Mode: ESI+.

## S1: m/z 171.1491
55.0547,104 C4H7+ (loss of C5H12N2O); 61.0401,38; 72.0446,479 C3H6NO+ (loss of C6H13N); 72.0810,83 C4H10N+ (loss of C5H9NO); 83.0857,143 C6H11+ (loss of C3H8N2O); 84.0445,214 C4H6NO+ (loss of C5H13N); 88.9526,294; 89.0710,603 C3H9N2O+ (loss of C6H10); 95.0127,43; 97.0647,88 C6H9O+ (loss of C3H10N2); 97.1012,36 C7H13+ (loss of C2H6N2O); 98.0239,44; 100.0758,515 C5H10NO+ (loss of C4H9N); 106.9635,86; 107.9507,37; 108.0421,40; 111.0442,95; 112.0757,40 C6H10NO+ (loss of C3H9N); 125.0596,92; 125.9611,91; 126.0550,36; 126.0914,99 C7H12NO+ (loss of C2H7N); 130.0499,175; 130.0861,36; 130.9663,182; 148.9771,408; 154.0861,90; 171.1492,999 C9H19N2O+ (precursor)
Best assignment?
Ion C9H19N2O+, likely [M+H]+ of C9H18N2O; structure open. tR 4.6 min.

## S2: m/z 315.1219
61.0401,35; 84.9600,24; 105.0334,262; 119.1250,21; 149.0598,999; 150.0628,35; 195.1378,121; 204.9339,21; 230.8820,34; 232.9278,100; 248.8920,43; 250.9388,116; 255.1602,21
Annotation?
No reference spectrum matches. Tentative formulas, best first: C18H19O5+ (43% of fragment height). If right, neutral C18H18O5, [M+H]+. Assuming C18H19O5+: fragments: 149.0598 C9H9O2+, 105.0334 C7H5O+. tR 4.7 min.

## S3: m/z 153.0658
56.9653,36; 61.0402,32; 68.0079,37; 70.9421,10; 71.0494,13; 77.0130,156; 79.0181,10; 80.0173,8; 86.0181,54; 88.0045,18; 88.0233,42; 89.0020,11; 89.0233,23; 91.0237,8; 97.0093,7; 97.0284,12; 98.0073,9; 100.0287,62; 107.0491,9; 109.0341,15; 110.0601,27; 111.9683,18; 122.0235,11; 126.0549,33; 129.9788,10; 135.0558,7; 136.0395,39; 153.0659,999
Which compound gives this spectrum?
[M+H]+ of C7H8N2O2, probably N1-Methyl-2-pyridone-5-carboxamide, Cn1cc(C(N)=O)ccc1=O. tR 4.6 min.

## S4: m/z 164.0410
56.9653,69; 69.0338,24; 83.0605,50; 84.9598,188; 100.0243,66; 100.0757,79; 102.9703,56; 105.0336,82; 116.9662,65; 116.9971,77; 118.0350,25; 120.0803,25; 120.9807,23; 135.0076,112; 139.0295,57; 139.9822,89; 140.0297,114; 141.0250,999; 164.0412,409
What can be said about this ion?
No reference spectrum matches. No formula scored well. tR 4.7 min.

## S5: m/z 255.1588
57.0703,90 C4H9+ (loss of C10H14O4); 83.0216,38; 95.0855,45 C7H11+ (loss of C7H12O4); 98.9864,46; 107.0855,33; 109.1011,169 C8H13+ (loss of C6H10O4); 116.9969,55; 125.0961,41 C8H13O+ (loss of C6H10O3); 135.0075,68; 135.0802,45 C9H11O+ (loss of C5H12O3); 137.0961,67 C9H13O+ (loss of C5H10O3); 139.0751,135 C8H11O2+ (loss of C6H12O2); 149.1325,126 C11H17+ (loss of C3H6O4); 151.1482,125 C11H19+ (loss of C3H4O4); 152.9737,154; 153.0911,36; 159.0190,120; 167.1433,66 C11H19O+ (loss of C3H4O3); 170.9844,113; 175.1481,28; 177.0295,271; 191.1430,35; 193.1583,29; 194.9955,133; 195.1379,999 C12H19O2+ (loss of C2H4O2); 196.1409,45; 213.0067,78; 255.1589,81 C14H23O4+ (precursor)
Best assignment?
Ion C14H23O4+, likely [M+H]+ of C14H22O4; structure open. tR 4.7 min.

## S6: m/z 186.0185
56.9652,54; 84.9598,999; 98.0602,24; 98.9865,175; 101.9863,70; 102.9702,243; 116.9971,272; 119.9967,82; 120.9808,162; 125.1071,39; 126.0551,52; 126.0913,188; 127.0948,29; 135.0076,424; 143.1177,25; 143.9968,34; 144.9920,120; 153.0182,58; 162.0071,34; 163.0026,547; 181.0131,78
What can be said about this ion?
Best ion formula, uncertain: C10H4NO3+. Possibly formed in the source. Some main peaks are unassigned, so the spectrum may be mixed. tR 4.7 min.

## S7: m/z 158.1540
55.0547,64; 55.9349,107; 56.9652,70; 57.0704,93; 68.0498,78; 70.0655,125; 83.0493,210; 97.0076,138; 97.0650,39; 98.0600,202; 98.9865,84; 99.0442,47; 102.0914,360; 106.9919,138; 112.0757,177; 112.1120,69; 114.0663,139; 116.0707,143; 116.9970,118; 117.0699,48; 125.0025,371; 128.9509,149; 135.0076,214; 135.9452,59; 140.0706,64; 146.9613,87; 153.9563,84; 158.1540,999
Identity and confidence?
Ion C9H20NO+, likely [M+H]+ of C9H19NO; structure open. Some main peaks are unassigned, so the spectrum may be mixed. tR 4.5 min.

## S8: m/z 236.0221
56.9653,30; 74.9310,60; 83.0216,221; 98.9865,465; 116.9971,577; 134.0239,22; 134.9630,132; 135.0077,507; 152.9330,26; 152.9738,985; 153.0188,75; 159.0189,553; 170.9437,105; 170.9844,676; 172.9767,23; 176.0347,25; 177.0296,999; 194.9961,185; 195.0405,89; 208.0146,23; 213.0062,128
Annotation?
Reads as calcium adduct ion (CaC7H8N4O3+). tR 4.5 min.

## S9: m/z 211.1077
68.0497,8; 70.0654,231 C4H8N+ (loss of C6H7NO3); 86.0601,161 C4H8NO+ (loss of C6H7NO2); 98.0600,62 C5H8NO+ (loss of C5H7NO2); 114.0549,67 C5H8NO2+ (loss of C5H7NO); 147.0250,12; 164.0823,11; 168.9460,21; 194.0926,8; 211.1078,999 C10H15N2O3+ (precursor)
What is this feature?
Tentatively Cyclic-Pro-hyp, O=C1C2CC(O)CN2C(=O)C2CCCN12 or a related isomer (C10H14N2O3, [M+H]+). tR 4.6 min.
Candidates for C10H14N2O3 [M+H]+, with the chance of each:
  Cyclic-Pro-hyp, O=C1C2CC(O)CN2C(=O)C2CCCN12 (0.61)
  not listed (0.39)

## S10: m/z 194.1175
58.0656,159 C3H8N+ (loss of C8H8O2); 70.0653,13; 74.9311,24; 83.0216,34; 89.0598,41; 98.9866,68; 105.0335,13; 107.0491,31 C7H7O+ (loss of C4H9NO); 111.9683,29; 116.9972,109; 135.0076,142; 135.0440,556 C8H7O2+ (loss of C3H9N); 136.0479,23; 137.0708,14; 152.9327,11; 152.9737,93; 153.0179,14; 153.0652,66; 159.0188,12; 170.9436,78; 170.9843,66; 177.0292,43; 177.0541,21; 194.1174,999 C11H16NO2+ (precursor)
What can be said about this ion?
Ion C11H16NO2+, likely [M+H]+ of C11H15NO2; structure open. tR 4.6 min.

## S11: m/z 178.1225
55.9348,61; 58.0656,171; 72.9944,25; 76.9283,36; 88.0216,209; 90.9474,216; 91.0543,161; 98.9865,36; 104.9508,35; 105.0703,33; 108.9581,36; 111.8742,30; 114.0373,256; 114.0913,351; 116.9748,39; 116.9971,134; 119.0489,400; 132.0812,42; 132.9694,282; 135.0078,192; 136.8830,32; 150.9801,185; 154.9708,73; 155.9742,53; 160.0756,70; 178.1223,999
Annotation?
Best ion formula, uncertain: C11H16NO+. tR 4.6 min.

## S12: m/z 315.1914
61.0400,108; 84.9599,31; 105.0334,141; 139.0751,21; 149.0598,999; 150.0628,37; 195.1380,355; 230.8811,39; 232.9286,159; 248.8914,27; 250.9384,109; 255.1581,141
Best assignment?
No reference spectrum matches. Tentative formulas, best first: C15H27N2O5+ (65% of fragment height). If right, neutral C15H26N2O5, [M+H]+. Assuming C15H27N2O5+: fragment formulas: 255.1581 C14H23O4+, 195.1380 C12H19O2+, 149.0598 C9H9O2+, 105.0334 C7H5O+. tR 4.7 min.

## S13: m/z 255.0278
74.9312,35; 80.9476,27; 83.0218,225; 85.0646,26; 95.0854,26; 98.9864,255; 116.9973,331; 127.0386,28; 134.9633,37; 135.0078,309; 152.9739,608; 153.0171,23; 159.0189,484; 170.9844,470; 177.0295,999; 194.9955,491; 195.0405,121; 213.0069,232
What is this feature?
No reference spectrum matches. Tentative formulas, best first: C9H8ClN4O3+ (79% of fragment height). tR 4.6 min.

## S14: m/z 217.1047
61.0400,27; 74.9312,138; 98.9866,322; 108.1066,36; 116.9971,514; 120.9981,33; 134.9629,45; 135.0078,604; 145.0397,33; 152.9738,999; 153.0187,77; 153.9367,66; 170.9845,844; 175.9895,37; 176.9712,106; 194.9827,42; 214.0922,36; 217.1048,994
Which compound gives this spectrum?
Best ion formula, uncertain: C14H17S+. Possibly formed in the source. Some main peaks are unassigned, so the spectrum may be mixed. tR 4.7 min.

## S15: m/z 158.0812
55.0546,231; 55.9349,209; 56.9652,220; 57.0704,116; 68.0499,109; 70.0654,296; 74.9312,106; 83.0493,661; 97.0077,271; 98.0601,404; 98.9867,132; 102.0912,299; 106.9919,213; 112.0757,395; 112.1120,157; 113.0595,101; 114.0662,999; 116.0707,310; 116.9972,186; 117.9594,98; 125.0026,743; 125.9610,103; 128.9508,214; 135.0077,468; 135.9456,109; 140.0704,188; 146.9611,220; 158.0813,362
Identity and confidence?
Ion C7H12NO3+, likely [M+H]+ of C7H11NO3; structure open. tR 4.7 min.

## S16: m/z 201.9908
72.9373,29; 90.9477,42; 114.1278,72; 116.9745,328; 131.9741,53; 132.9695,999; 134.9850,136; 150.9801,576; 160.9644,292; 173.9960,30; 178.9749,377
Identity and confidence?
Reads as inorganic or metal-containing ion. tR 4.6 min.

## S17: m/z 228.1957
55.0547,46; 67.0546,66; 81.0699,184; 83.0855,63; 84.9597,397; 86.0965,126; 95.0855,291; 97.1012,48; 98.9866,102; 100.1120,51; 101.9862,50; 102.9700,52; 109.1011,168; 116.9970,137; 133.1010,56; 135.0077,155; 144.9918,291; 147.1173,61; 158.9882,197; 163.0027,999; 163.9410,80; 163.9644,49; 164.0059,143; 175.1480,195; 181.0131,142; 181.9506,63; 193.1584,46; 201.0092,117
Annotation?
Composition C13H26NO2+; not identified further. Some main peaks are unassigned, so the spectrum may be mixed. tR 4.7 min.

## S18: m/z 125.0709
56.9653,40; 60.9581,48; 72.0093,16; 80.0496,57 C5H6N+ (loss of CH3NO); 81.0144,117; 81.0333,31 C5H5O+ (loss of CH4N2); 82.0652,25 C5H8N+ (loss of HNCO); 83.0605,37 C4H7N2+ (loss of C2H2O); 84.0445,68 C4H6NO+ (loss of C2H3N); 84.9598,495; 90.0195,96; 96.0443,20 C5H6NO+ (loss of CH3N); 96.0681,237; 97.0760,440 C5H9N2+ (loss of CO); 102.9702,140; 107.0603,37 C6H7N2+ (loss of H2O); 108.0444,135 C6H6NO+ (loss of NH3); 120.9806,80; 125.0709,999 C6H9N2O+ (precursor)
Identity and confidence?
Ion C6H9N2O+, likely [M+H]+ of C6H8N2O; structure open. tR 4.6 min.

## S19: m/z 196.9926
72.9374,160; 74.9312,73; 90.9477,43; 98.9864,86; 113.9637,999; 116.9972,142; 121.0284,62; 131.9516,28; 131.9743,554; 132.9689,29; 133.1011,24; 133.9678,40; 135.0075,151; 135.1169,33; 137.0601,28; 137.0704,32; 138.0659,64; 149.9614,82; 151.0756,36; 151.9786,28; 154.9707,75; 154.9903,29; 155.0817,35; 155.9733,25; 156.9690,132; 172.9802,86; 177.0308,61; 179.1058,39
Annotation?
Reads as inorganic or metal-containing ion. tR 4.7 min.

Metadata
Acquired on: Q Exactive
Run type: blank
Method: C18 RP-UHPLC, positive mode, Q Exactive
Data set: IIN - Seed Urine Data
MassIVE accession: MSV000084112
